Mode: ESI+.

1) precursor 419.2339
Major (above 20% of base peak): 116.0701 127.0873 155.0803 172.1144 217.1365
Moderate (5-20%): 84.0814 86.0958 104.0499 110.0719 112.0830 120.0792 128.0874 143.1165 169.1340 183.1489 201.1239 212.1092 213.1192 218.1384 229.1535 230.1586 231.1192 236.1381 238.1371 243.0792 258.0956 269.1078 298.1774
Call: C18H35N4O5S+; most likely C18H34N4O5S as [M+H]+. No structure assigned. RT = 189 s.
Chance of each structure for C18H34N4O5S [M+H]+: CSCCC(N)C(=O)NC(CC(C)C)C(=O)NCC(=O)NC(C(=O)O)C(C)C (in silico) 7% | CCC(C)C(NC(=O)C(N)CCSC)C(=O)NCC(=O)NC(C(=O)O)C(C)C (in silico) 4% | none of these 89%
Fragment ions: 84.0814: C5H10N+ | 86.0958: C5H12N+ | 104.0499: C7H6N+ | 110.0719: C5H8N3+ | 116.0701: C5H10NO2+ | 120.0792: C8H10N+ | 127.0873: C6H11N2O+ | 143.1165: C7H15N2O+ | 155.0803: C7H11N2O2+ | 169.1340: C9H17N2O+ | 172.1144: C9H18NS+ | 183.1489: C10H19N2O+ | 201.1239: C9H17N2O3+ | 217.1365: C10H21N2OS+ | 229.1535: C11H21N2O3+ | 230.1586: C12H24NOS+ | 231.1192: C15H19S+ | 236.1381: C12H18N3O2+ | 243.0792: C10H15N2O3S+ | 258.0956: C15H16NOS+

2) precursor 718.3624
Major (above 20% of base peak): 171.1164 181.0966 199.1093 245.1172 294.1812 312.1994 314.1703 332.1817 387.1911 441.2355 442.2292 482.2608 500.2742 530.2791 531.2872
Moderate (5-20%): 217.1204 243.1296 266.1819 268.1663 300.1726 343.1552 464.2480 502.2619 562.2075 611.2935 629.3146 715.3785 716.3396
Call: C30H52N7O13+; most likely C30H51N7O13 as [M+H]+. No structure assigned. A better scan would help confirm this. RT = 171 s.
Fragment ions: 171.1164: C13H15+ | 181.0966: C9H13N2O2+ | 199.1093: C9H15N2O3+ | 243.1296: C6H19N4O6+ | 266.1819: C9H24N5O4+ | 268.1663: C13H22N3O3+ | 294.1812: C15H24N3O3+ | 562.2075: C20H32N7O12+ | 629.3146: C27H45N6O11+

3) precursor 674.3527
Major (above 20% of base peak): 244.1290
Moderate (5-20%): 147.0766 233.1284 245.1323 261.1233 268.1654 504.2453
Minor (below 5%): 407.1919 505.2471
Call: Tentatively CC(N)C(=O)NC(C(=O)N1CCCC1C(=O)NC(Cc1ccc(O)cc1)C(=O)N1CCCC1C(=O)NC(CCC(N)=O)C(=O)O)C(C)C or a related isomer (C32H47N7O9, [M+H]+). RT = 165 s.
Chance of each structure for C32H47N7O9 [M+H]+: CC(N)C(=O)NC(C(=O)N1CCCC1C(=O)NC(Cc1ccc(O)cc1)C(=O)N1CCCC1C(=O)NC(CCC(N)=O)C(=O)O)C(C)C 51% | none of these 49%
Fragment ions: 147.0766: C5H11N2O3+ | 233.1284: C13H17N2O2+ | 261.1233: C14H17N2O3+ | 268.1654: C13H22N3O3+

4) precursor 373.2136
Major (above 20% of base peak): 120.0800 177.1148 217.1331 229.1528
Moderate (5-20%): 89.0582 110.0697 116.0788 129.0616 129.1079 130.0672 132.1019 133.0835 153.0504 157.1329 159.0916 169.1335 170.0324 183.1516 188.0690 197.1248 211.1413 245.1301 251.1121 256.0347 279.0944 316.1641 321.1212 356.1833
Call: Low-mass fragments fit 89.0582 C4H9O2+. RT = 211 s

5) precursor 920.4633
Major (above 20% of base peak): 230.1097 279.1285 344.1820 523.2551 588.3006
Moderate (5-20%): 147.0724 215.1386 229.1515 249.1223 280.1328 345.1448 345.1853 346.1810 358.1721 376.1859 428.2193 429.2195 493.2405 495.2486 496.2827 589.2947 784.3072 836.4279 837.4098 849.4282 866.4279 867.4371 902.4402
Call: Tentative composition C42H66N9O14+. This ion alone may not settle the call. RT = 217 s.
Fragment ions: 866.4279: C38H60N9O14+ | 867.4371: C39H63N8O14+

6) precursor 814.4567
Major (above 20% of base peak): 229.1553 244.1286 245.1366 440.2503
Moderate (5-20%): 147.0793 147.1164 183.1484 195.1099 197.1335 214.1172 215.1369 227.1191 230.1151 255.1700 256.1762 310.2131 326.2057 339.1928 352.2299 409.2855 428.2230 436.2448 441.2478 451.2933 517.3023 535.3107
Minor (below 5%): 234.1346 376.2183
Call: C37H64N7O13+; most likely C37H63N7O13 as [M+H]+. No structure assigned. RT = 213 s.
Fragment ions: 147.0793: C10H11O+ | 147.1164: C11H15+ | 183.1484: C10H19N2O+ | 195.1099: C5H15N4O4+ | 227.1191: C14H15N2O+ | 229.1553: C11H21N2O3+ | 255.1700: C13H23N2O3+ | 256.1762: C11H22N5O2+

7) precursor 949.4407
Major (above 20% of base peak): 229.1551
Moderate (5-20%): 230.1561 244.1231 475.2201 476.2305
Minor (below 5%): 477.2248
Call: Tentative composition C40H69N8O14S2+. RT = 188 s.
Fragment ions: 229.1551: C11H21N2O3+

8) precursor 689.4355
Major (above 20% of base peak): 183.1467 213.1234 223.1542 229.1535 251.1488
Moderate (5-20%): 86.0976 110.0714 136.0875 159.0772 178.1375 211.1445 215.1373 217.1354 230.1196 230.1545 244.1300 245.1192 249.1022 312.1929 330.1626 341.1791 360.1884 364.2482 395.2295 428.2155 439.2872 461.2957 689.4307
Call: Tentative composition C34H57N8O7+. RT = 224 s.
Chance of each structure for C34H56N8O7 [M+H]+: CC(C)CC(N)C(=O)NC(Cc1cnc[nH]1)C(=O)NC(CC(C)C)C(=O)N1CCCC1C(=O)NC(CC(C)C)C(=O)N1CCCC1C(=O)O 39% | CC(C)CC(NC(=O)C1CCCN1C(=O)C(CC(C)C)NC(=O)C1CCCN1C(=O)C(CC(C)C)NC(=O)C(N)Cc1cnc[nH]1)C(=O)O 4% | none of these 57%
Fragment ions: 86.0976: C5H12N+ | 110.0714: C5H8N3+ | 136.0875: C7H10N3+ | 159.0772: C6H11N2O3+ | 211.1445: C11H19N2O2+ | 213.1234: C10H17N2O3+ | 217.1354: C13H17N2O+ | 249.1022: C16H13N2O+ | 689.4307: C34H57N8O7+ precursor

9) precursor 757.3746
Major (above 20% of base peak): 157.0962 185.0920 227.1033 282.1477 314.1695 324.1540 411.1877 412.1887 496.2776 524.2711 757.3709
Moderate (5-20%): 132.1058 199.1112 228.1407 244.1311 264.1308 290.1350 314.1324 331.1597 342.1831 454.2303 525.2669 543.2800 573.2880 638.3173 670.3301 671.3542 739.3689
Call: C32H53N8O13+; most likely C32H52N8O13 as [M+H]+. No structure assigned. A better scan would help confirm this. RT = 161 s.
Fragment ions: 185.0920: C8H13N2O3+ | 199.1112: C14H15O+ | 264.1308: C8H18N5O5+ | 670.3301: C30H48N5O12+ | 739.3689: C32H51N8O12+ | 757.3709: C32H53N8O13+ precursor

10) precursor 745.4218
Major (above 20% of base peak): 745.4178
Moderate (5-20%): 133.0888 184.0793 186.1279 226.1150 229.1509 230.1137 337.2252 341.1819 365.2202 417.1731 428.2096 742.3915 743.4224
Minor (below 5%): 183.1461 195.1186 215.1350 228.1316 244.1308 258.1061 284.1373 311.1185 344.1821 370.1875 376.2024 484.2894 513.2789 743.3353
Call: Tentative composition C32H66NaO17+. This ion alone may not settle the call. RT = 211 s

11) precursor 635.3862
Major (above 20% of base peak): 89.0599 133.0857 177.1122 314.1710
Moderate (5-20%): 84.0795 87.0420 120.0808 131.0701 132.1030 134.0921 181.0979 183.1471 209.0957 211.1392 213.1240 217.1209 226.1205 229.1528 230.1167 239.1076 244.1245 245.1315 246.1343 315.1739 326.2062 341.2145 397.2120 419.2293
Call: [M+H]+ of C28H58O15, probably HO-PEG14-OH, OCCOCCOCCOCCOCCOCCOCCOCCOCCOCCOCCOCCOCCOCCO. Class: Organooxygen compounds. RT = 203 s.
Chance of each structure for C28H58O15 [M+H]+: HO-PEG14-OH, OCCOCCOCCOCCOCCOCCOCCOCCOCCOCCOCCOCCOCCOCCO 85% | none of these 15%
Fragment ions: 89.0599: C4H9O2+ (*CCOCCO) | 131.0701: C6H11O3+ | 133.0857: C6H13O3+ (*CCOCCOCCO) | 177.1122: C8H17O4+ (*CCOCCOCCOCCO) | 209.0957: C15H13O+ | 217.1209: C14H17O2+ | 239.1076: C16H15O2+ | 245.1315: C19H17+

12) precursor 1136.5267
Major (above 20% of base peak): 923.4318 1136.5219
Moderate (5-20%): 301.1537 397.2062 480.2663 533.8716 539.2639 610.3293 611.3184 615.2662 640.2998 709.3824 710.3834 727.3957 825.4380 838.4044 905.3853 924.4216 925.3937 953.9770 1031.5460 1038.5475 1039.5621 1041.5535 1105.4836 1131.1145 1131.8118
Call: Mass differences fit CH5N to 1105.4836, H3PO4 to 1038.5475. RT = 213 s

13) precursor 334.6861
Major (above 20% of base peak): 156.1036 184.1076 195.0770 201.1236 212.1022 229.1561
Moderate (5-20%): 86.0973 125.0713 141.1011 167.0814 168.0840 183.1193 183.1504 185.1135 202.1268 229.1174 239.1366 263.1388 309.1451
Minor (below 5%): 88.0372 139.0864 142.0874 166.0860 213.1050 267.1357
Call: Low-mass fragments fit 86.0973 C5H12N+. RT = 201 s

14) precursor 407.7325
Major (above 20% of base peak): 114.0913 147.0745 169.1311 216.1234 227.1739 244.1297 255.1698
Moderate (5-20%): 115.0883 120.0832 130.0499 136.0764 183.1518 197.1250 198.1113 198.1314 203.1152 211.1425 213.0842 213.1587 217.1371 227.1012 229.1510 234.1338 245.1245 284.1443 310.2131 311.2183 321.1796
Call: Low-mass fragments fit 147.0745 C5H11N2O3+, 115.0883 C5H11N2O+. RT = 212 s

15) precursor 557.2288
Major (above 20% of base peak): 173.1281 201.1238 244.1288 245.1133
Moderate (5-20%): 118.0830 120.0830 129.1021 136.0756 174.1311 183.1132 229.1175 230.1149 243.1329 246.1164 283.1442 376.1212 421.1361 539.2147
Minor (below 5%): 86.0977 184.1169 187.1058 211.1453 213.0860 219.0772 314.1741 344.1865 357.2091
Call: Ranked ion formulas (unconfirmed): C24H37N4O9S+, score 0.13. RT = 175 s

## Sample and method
Mass spectrometer: maXis
Run details: setting: bioreactor; treatment: Glycocholic acid; time: 1 h
Data set: Bile Acid Bioreactor Samples
Tags: Bile Acids
